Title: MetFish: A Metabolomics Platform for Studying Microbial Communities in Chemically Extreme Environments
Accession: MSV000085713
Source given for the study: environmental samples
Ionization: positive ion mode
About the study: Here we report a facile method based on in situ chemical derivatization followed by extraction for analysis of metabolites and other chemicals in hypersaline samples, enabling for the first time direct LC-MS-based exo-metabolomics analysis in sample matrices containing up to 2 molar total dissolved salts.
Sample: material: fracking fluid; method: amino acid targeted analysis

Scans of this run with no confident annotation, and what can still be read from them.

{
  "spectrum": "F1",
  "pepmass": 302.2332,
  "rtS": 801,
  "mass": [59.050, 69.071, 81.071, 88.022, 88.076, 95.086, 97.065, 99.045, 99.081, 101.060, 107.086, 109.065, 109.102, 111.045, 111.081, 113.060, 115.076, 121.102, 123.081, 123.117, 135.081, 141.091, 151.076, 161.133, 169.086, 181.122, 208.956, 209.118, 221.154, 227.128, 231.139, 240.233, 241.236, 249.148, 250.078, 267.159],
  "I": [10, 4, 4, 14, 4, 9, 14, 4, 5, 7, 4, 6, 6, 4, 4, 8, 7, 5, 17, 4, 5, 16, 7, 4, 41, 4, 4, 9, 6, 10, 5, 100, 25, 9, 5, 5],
  "label": ["C3H7O+", "C5H9+", "", "", "", "C7H11+", "C6H9O+", "C5H7O2+", "C6H11O+", "C5H9O2+", "", "C7H9O+ (loss of C9H23NO3)", "C8H13+ (loss of C8H19NO4)", "", "C7H11O+ (loss of C9H21NO3)", "C6H9O2+ (loss of C10H23NO2)", "C6H11O2+ (loss of C10H21NO2)", "C9H13+ (loss of C7H19NO4)", "C8H11O+ (loss of C8H21NO3)", "", "C9H11O+ (loss of C7H21NO3)", "C8H13O2+ (loss of C8H19NO2)", "C9H11O2+ (loss of C7H21NO2)", "", "", "", "", "", "C14H21O2+ (loss of C2H11NO2)", "", "", "C15H30NO+ (loss of CH2O3)", "", "", "", ""]
}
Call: Tentative composition C16H32NO4+. (p = 0.78)

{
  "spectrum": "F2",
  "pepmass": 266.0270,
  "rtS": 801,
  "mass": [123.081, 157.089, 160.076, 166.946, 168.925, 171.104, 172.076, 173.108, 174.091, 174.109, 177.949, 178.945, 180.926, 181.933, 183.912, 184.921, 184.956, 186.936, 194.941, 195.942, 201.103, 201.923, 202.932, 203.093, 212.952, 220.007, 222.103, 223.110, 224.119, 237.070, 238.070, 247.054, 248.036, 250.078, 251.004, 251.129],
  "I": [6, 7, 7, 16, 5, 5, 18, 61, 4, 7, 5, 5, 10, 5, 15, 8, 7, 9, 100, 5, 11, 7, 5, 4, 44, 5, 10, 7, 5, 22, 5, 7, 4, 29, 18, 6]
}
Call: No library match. Formula: undetermined.

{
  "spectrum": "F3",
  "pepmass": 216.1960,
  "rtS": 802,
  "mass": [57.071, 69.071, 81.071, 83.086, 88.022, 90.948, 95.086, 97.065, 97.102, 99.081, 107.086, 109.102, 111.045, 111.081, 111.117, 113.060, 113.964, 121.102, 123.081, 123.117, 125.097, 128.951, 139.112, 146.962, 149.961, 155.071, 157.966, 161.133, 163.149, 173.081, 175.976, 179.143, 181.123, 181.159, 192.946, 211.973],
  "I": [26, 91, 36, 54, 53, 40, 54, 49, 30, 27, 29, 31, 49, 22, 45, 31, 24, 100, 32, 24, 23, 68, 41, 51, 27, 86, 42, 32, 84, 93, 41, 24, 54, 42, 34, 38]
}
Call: Composition C12H26NO2+; not identified further.

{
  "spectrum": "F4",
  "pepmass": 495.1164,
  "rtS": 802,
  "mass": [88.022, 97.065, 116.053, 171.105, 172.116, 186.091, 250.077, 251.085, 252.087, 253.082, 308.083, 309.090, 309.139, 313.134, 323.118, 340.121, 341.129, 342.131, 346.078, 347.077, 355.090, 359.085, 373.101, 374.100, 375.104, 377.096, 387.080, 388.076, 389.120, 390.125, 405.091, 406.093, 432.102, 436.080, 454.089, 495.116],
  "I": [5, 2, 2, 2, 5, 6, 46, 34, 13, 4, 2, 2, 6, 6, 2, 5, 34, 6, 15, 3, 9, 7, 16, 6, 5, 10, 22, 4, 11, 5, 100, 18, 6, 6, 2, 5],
  "label": ["C3H6NS+", "", "", "", "", "C12H12NO+", "C12H14N2O2S+•", "C12H15N2O2S+", "", "", "", "", "", "", "", "", "", "", "", "", "", "", "", "C18H20N3O2S2+ (loss of C6H3NO2)", "", "C21H17N2O3S+ (loss of C3H6N2OS)", "", "", "C22H19N3O2S+•", "", "C22H17N2O4S+ (loss of C2H6N2S)", "", "", "C22H18N3O3S2+ (loss of C2H5NO)", "", "precursor"]
}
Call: Tentative composition C24H23N4O4S2+. (p = 0.56)

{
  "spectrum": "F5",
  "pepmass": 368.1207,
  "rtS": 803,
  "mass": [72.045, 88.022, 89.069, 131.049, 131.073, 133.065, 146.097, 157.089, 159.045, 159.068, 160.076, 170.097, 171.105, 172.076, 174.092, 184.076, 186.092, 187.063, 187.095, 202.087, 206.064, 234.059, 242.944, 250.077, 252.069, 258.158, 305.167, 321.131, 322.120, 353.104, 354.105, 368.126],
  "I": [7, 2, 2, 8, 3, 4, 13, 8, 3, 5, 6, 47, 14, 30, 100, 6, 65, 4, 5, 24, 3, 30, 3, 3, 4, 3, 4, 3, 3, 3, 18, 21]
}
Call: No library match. Formula: undetermined. Small ions: 146.097 C10H12N+, 72.045 C3H6NO+.

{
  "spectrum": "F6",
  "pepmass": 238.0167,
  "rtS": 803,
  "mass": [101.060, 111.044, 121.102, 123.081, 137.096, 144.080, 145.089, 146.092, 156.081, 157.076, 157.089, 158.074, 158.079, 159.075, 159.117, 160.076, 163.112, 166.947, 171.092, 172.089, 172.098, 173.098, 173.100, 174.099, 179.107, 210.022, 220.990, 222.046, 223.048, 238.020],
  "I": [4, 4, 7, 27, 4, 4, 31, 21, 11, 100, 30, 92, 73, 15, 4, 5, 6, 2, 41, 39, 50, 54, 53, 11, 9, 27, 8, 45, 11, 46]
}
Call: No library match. Formula: undetermined. Mass differences fit CO to 210.022.

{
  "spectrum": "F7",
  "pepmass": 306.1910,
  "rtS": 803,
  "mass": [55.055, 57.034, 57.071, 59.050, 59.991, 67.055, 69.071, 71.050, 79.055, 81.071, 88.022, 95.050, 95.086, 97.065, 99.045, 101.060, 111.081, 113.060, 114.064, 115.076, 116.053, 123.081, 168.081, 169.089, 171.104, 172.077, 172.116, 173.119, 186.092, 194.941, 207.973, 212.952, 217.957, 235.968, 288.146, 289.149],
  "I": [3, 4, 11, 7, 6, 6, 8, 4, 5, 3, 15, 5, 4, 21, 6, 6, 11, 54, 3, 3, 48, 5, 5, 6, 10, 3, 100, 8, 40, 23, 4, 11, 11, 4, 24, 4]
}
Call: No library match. Formula: undetermined. Small ions: 113.060 C6H9O2+, 111.081 C7H11O+, 101.060 C5H9O2+, 99.045 C5H7O2+, 97.065 C6H9O+, 69.071 C5H9+, 67.055 C5H7+, 59.050 C3H7O+, 57.071 C4H9+.

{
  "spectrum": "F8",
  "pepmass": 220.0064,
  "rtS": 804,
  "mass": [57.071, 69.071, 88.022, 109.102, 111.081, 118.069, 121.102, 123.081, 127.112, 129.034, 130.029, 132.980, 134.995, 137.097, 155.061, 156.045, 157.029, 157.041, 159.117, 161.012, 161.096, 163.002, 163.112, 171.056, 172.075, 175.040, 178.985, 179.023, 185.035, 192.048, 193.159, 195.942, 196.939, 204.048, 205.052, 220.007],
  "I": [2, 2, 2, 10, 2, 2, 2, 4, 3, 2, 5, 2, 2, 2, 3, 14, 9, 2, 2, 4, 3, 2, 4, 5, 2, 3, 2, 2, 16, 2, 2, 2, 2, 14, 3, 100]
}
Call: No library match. Formula: undetermined.

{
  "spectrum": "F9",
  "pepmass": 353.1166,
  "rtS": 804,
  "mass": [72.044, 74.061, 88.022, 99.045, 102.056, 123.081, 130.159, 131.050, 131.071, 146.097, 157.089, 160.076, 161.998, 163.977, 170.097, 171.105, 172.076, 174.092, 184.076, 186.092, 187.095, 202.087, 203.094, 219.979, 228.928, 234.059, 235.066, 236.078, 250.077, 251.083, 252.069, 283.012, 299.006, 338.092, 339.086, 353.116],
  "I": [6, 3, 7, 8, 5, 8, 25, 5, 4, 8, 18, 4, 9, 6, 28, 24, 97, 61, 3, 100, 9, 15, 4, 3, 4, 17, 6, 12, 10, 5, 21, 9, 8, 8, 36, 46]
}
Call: Reads as calcium adduct ion (CaC12H26N2O5Cl+). (p = 0.53)

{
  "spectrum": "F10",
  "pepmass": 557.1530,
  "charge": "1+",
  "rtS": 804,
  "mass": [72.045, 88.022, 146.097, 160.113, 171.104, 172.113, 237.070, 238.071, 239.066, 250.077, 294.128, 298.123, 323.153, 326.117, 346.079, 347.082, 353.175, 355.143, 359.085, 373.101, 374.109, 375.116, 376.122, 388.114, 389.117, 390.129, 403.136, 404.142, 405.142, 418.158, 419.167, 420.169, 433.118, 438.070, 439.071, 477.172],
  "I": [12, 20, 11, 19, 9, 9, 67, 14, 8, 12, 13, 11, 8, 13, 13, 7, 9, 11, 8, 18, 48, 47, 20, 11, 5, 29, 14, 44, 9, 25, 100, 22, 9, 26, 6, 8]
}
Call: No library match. Formula: undetermined. Small ions: 172.113 C12H14N+, 160.113 C11H14N+, 146.097 C10H12N+, 72.045 C3H6NO+.

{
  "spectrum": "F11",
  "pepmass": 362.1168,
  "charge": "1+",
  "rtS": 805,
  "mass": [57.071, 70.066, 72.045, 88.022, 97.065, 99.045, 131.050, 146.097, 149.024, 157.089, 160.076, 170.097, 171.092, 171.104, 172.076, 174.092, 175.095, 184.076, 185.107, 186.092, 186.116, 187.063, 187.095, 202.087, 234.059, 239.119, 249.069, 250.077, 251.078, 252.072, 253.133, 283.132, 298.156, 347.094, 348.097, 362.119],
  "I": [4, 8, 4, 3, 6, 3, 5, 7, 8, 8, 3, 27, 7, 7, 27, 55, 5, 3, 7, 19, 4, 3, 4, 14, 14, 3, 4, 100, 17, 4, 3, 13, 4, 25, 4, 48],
  "label": ["", "C4H8N+", "C3H6NO+", "", "C6H9O+", "", "C9H7O+", "C10H12N+", "C8H5O3+", "", "", "", "", "", "C11H10NO+ (loss of C6H10N2O3S)", "", "", "", "C12H13N2+ (loss of C5H7NO4S)", "C12H12NO+ (loss of C5H8N2O3S)", "", "", "", "C12H12NO2+ (loss of C5H8N2O2S)", "C12H12NO2S+ (loss of C5H8N2O2)", "", "", "C12H14N2O2S+•", "C16H13NS+•", "", "", "C16H17N3O2+•", "C17H20N3O2+ (loss of O2S)", "C16H17N3O4S+•", "", "precursor"]
}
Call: Ion C17H20N3O4S+, likely [M+H]+ of C17H19N3O4S; structure open. (p = 0.81)

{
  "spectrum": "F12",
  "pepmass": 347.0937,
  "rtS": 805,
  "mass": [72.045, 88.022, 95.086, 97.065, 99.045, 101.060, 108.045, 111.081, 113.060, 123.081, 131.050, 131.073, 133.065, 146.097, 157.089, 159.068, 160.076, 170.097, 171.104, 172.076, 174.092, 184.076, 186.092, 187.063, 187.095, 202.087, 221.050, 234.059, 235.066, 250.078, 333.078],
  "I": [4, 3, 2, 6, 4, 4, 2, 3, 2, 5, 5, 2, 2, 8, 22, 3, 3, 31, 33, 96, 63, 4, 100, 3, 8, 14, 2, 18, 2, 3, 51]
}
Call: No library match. Formula: undetermined. Small ions: 146.097 C10H12N+, 97.065 C6H9O+.

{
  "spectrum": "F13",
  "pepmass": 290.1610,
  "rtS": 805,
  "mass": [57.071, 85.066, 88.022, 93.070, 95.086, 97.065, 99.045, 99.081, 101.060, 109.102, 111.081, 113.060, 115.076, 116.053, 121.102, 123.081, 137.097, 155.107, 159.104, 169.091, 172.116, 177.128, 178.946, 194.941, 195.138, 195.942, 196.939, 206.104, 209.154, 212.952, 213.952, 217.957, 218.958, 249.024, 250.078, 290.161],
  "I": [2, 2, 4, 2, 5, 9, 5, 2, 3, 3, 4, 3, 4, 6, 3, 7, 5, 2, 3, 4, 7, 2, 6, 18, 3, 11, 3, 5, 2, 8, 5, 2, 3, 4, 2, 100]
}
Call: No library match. Formula: undetermined. Small ions: 137.097 C9H13O+, 123.081 C8H11O+, 121.102 C9H13+, 115.076 C6H11O2+, 113.060 C6H9O2+, 111.081 C7H11O+, 109.102 C8H13+, 101.060 C5H9O2+, 99.081 C6H11O+, 99.045 C5H7O2+, 97.065 C6H9O+, 95.086 C7H11+, 93.070 C7H9+, 85.066 C5H9O+, 57.071 C4H9+.

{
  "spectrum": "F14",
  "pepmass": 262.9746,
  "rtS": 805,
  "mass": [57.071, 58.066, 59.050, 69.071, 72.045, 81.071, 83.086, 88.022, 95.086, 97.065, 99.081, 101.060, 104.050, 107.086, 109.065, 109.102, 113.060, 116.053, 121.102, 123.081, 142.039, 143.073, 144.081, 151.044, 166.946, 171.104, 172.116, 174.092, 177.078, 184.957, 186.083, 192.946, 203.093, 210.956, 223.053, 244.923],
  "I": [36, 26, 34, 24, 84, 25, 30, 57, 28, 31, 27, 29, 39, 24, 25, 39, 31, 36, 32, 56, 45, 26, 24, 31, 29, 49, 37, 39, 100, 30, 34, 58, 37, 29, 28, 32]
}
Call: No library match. Formula: undetermined. Small ions: 59.050 C3H7O+, 58.066 C3H8N+, 57.071 C4H9+.

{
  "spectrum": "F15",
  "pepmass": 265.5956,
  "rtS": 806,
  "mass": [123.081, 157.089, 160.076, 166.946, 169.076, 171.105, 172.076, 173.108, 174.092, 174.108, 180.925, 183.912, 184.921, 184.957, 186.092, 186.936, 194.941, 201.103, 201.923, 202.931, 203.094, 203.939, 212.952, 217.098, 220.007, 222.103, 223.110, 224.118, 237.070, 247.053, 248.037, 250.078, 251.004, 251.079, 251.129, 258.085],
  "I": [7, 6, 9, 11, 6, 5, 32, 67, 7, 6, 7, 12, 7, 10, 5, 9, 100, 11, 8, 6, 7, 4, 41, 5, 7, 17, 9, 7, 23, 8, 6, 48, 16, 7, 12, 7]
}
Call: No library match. Formula: undetermined.
